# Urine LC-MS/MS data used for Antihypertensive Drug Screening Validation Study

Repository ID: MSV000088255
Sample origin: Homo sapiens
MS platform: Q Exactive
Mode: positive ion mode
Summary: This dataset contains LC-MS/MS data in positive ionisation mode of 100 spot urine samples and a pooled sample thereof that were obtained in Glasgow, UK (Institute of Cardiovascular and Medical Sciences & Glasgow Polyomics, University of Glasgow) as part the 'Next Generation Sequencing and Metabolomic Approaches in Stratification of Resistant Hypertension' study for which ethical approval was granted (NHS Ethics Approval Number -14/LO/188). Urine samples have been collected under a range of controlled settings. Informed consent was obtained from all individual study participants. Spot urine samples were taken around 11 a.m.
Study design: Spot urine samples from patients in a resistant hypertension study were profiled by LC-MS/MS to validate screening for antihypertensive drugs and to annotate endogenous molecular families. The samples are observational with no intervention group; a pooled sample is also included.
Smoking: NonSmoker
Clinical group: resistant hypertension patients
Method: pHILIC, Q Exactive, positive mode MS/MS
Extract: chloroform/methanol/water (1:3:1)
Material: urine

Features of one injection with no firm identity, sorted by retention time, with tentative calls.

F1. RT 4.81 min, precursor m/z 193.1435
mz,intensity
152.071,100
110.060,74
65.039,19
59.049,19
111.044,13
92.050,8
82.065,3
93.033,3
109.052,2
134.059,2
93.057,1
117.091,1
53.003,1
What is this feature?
Fragments with one fitting formula: 92.050 C6H6N+, 59.049 C3H7O+.

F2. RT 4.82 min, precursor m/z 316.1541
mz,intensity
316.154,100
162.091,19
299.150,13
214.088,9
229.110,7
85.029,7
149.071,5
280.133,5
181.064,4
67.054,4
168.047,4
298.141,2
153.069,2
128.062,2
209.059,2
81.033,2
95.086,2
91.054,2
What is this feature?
Fragments with one fitting formula: 95.086 C7H11+, 91.054 C7H7+, 85.029 C4H5O2+, 67.054 C5H7+.

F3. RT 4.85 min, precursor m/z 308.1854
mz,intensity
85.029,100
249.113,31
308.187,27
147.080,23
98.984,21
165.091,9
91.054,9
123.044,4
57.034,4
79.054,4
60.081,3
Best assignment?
Fragments with one fitting formula: 91.054 C7H7+, 85.029 C4H5O2+. Often a marker: 85.029 (the acylcarnitine marker); isomers are possible.

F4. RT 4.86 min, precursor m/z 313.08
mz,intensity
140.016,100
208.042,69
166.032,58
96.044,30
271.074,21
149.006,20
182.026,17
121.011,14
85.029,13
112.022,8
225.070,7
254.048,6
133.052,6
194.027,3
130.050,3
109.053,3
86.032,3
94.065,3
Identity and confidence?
Fragments with one fitting formula: 96.044 C5H6NO+, 85.029 C4H5O2+.

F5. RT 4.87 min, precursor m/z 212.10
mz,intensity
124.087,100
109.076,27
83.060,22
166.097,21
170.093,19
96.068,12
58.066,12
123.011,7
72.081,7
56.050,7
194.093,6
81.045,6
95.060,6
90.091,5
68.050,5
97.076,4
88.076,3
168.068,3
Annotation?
Fragments with one fitting formula: 170.093 C7H12N3O2+, 90.091 C4H12NO+, 83.060 C4H7N2+, 72.081 C4H10N+, 68.050 C4H6N+, 58.066 C3H8N+, 56.050 C3H6N+.

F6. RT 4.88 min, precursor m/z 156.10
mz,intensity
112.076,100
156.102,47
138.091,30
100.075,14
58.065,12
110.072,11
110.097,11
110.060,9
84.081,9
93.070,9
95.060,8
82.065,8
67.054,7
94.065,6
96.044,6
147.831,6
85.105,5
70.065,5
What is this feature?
Fragments with one fitting formula: 138.091 C8H12NO+, 112.076 C6H10NO+, 110.060 C6H8NO+, 100.075 C5H10NO+, 96.044 C5H6NO+, 95.060 C5H7N2+, 94.065 C6H8N+, 84.081 C5H10N+, 82.065 C5H8N+, 70.065 C4H8N+, 58.065 C3H8N+.

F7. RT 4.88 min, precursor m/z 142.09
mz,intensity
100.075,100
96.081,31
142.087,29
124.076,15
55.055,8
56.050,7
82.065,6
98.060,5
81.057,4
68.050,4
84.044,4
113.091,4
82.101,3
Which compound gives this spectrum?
No annotation.

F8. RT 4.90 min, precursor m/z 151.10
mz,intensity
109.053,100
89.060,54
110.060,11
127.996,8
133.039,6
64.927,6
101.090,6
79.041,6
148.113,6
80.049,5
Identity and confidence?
Fragments with one fitting formula: 110.060 C6H8NO+, 80.049 C5H6N+.

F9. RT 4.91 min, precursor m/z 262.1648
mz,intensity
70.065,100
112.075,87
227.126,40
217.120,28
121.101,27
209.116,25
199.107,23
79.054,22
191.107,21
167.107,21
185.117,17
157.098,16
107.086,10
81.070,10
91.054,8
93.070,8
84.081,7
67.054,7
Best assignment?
Fragments with one fitting formula: 112.075 C6H10NO+, 84.081 C5H10N+, 81.070 C6H9+, 70.065 C4H8N+, 67.054 C5H7+. Often a marker: 70.065 (proline immonium); isomers are possible.

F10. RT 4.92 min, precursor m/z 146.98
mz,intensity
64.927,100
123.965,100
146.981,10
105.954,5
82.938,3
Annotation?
Likely inorganic or metal-containing ion.

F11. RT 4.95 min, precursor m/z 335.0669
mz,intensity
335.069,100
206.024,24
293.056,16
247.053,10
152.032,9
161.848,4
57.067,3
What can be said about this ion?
Unknown.

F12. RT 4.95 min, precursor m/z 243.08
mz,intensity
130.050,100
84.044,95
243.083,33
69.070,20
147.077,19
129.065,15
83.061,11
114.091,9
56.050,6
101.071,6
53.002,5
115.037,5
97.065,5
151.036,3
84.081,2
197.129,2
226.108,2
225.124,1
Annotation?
Fragments with one fitting formula: 130.050 C5H8NO3+, 114.091 C6H12NO+, 101.071 C4H9N2O+, 84.044 C4H6NO+, 83.061 C4H7N2+, 69.070 C5H9+, 56.050 C3H6N+. Often a marker: 84.044 (glutamate or glutamine fragment); isomers are possible.

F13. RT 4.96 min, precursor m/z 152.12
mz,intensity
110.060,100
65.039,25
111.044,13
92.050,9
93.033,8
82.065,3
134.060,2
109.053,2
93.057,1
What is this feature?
Fragments with one fitting formula: 92.050 C6H6N+, 65.039 C5H5+.

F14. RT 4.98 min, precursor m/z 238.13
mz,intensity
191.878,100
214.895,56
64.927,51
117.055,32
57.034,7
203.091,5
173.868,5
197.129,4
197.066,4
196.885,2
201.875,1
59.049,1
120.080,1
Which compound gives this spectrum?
Fragments with one fitting formula: 117.055 C5H9O3+, 57.034 C3H5O+.

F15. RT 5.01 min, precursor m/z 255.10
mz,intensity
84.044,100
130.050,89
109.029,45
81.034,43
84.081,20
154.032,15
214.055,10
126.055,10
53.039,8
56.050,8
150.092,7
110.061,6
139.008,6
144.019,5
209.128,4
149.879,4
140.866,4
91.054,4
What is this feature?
Fragments with one fitting formula: 150.092 C9H12NO+, 126.055 C6H8NO2+, 109.029 C6H5O2+, 84.081 C5H10N+, 84.044 C4H6NO+, 81.034 C5H5O+, 56.050 C3H6N+, 53.039 C4H5+. Often a marker: 84.081 (lysine or pipecolate immonium), 84.044 (glutamate or glutamine fragment); isomers are possible.

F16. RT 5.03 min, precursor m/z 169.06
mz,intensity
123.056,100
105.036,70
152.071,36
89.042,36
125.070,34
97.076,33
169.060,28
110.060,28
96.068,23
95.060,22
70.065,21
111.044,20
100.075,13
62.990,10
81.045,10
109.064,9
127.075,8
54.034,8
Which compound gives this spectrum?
Fragments with one fitting formula: 111.044 C6H7O2+, 110.060 C6H8NO+, 100.075 C5H10NO+, 97.076 C5H9N2+, 95.060 C5H7N2+, 81.045 C4H5N2+, 70.065 C4H8N+, 54.034 C3H4N+. Often a marker: 70.065 (proline immonium); isomers are possible.

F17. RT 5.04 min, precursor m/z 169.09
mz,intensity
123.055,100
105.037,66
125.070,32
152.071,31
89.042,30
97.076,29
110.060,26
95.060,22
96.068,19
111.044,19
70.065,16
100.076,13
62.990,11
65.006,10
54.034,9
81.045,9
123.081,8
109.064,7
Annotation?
No annotation.

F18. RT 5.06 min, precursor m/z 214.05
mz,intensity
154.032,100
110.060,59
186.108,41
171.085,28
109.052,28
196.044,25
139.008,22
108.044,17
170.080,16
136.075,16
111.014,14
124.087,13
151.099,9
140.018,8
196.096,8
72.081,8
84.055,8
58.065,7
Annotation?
Fragments with one fitting formula: 136.075 C8H10NO+, 108.044 C6H6NO+, 84.055 C3H6N3+, 58.065 C3H8N+. Often a marker: 136.075 (tyrosine immonium); isomers are possible.

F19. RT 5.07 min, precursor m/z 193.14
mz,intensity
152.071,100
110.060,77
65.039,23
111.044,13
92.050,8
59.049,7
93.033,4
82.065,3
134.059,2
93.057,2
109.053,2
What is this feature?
No annotation.

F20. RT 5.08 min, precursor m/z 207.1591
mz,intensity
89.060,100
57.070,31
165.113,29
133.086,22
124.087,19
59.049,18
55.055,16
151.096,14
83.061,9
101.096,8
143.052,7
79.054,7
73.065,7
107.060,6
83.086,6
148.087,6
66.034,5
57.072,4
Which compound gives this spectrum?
Fragments with one fitting formula: 148.087 C8H10N3+, 133.086 C6H13O3+, 124.087 C6H10N3+, 107.060 C6H7N2+, 101.096 C6H13O+, 89.060 C4H9O2+, 83.061 C4H7N2+, 73.065 C4H9O+, 59.049 C3H7O+, 57.070 C4H9+. Often a marker: 133.086 (polyethylene glycol unit), 89.060 (polyethylene glycol unit); isomers are possible.

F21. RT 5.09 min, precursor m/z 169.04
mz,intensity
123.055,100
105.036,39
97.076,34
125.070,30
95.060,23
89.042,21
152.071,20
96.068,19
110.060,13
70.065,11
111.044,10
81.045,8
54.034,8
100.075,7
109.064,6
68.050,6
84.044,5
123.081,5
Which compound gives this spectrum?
Fragments with one fitting formula: 95.060 C5H7N2+.

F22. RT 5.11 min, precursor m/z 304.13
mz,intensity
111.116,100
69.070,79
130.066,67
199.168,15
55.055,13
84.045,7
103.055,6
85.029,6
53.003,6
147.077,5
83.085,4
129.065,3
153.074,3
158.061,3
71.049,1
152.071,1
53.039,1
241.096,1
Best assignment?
Fragments with one fitting formula: 130.066 C9H8N+, 111.116 C8H15+, 103.055 C8H7+, 85.029 C4H5O2+, 84.045 C4H6NO+, 69.070 C5H9+, 55.055 C4H7+. Often a marker: 130.066 (indole methylene); isomers are possible.

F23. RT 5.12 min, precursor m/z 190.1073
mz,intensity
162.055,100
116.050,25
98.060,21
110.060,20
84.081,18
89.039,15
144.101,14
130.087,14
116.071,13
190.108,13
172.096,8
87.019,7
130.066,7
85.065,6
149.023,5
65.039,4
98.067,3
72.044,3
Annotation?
Fragments with one fitting formula: 130.087 C6H12NO2+, 116.071 C5H10NO2+, 98.060 C5H8NO+, 85.065 C5H9O+, 84.081 C5H10N+. Often a marker: 84.081 (lysine or pipecolate immonium); isomers are possible.

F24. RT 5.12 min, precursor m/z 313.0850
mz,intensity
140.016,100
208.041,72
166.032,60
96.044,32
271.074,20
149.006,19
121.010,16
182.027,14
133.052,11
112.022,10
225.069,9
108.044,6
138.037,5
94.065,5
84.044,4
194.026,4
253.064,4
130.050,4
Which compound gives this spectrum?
Fragments with one fitting formula: 108.044 C6H6NO+, 96.044 C5H6NO+.

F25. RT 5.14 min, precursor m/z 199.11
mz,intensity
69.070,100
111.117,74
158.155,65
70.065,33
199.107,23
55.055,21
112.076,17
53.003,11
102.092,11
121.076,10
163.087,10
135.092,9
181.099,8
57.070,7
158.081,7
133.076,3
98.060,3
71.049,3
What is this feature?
Fragments with one fitting formula: 111.117 C8H15+, 102.092 C5H12NO+, 70.065 C4H8N+, 69.070 C5H9+, 57.070 C4H9+, 55.055 C4H7+. Often a marker: 70.065 (proline immonium); isomers are possible.
